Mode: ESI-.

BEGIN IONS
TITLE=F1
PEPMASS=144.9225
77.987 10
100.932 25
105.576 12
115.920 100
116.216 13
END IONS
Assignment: Reads as inorganic or metal-containing ion. This scan alone may not settle the call. Confidence 0.78. Elutes at 30 s. CE 30.

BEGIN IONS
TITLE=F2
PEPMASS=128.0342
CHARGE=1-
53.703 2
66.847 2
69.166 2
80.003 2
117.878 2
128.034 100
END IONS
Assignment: Tentative composition C5H6NO3-. This scan alone may not settle the call. Elutes at 30 s. CE 30.

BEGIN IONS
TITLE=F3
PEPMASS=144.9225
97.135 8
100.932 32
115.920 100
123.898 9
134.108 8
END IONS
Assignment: Reads as inorganic or metal-containing ion. Confidence 0.80. Elutes at 33 s. CE 30.

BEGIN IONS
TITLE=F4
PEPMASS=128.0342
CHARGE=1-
57.922 2
82.029 4 C4H4NO- (CH2O2 lost)
128.034 100 C5H6NO3- (precursor)
END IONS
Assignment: Tentative composition C5H6NO3-. This scan alone may not settle the call. Confidence 0.87. Elutes at 33 s. CE 30.

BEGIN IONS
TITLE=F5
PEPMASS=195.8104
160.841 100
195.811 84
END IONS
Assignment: Reads as inorganic or metal-containing ion. Confidence 0.80. Elutes at 34 s. CE 30.

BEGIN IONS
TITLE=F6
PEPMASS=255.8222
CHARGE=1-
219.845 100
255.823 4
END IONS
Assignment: Reads as inorganic or metal-containing ion. This scan alone may not settle the call. Confidence 0.78. Elutes at 36 s. CE 30.

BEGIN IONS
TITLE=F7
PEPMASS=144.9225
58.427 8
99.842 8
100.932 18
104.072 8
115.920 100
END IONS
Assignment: Reads as inorganic or metal-containing ion. This scan alone may not settle the call. Confidence 0.73. Elutes at 36 s. CE 30.

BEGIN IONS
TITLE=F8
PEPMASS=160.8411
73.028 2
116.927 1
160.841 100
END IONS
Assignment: Reads as inorganic or metal-containing ion. This scan alone may not settle the call. Confidence 0.74. Elutes at 39 s. CE 30.

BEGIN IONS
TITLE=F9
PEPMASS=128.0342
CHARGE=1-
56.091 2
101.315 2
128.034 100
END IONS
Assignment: Tentative composition C5H6NO3-. This scan alone may not settle the call. Elutes at 40 s. CE 30.

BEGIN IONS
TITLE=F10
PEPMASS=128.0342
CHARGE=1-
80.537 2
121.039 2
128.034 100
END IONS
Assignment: Tentative composition C5H6NO3-. This scan alone may not settle the call. Elutes at 43 s. CE 30.

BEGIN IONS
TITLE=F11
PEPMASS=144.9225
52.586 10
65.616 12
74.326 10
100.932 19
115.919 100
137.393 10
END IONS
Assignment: Reads as inorganic or metal-containing ion. Confidence 0.80. Elutes at 43 s. CE 30.

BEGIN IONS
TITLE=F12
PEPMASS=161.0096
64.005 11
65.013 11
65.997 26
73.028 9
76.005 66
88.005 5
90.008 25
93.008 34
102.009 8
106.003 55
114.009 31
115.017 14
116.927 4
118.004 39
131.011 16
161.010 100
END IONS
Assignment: Losses from the precursor: HNCO to 118.004. By mass alone: 73.028 C3H5O2-. The spectrum may be mixed. Elutes at 45 s. CE 30.

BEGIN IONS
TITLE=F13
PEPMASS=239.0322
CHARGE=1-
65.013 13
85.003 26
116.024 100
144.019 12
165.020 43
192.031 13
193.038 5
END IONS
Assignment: Ranked ion formulas (unconfirmed): C9H8ClN4O2- 0.10. Elutes at 45 s. CE 30.

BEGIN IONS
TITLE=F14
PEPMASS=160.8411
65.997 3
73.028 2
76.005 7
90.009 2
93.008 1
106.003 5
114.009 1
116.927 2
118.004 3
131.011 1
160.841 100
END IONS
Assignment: Reads as inorganic or metal-containing ion. This scan alone may not settle the call. Confidence 0.73. Elutes at 46 s. CE 30.

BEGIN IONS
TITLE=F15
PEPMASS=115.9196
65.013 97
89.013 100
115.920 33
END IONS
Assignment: Reads as inorganic or metal-containing ion. This scan alone may not settle the call. Confidence 0.70. Elutes at 46 s. CE 30.

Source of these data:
Species: Arabidopsis thaliana
Instrument: Thermo Q Exactive HF hybrid Orbitrap
Material: plant tissue
Method: HILIC amide, negative mode
Data set: Arabidopsis Nit1 knockout metabolomics
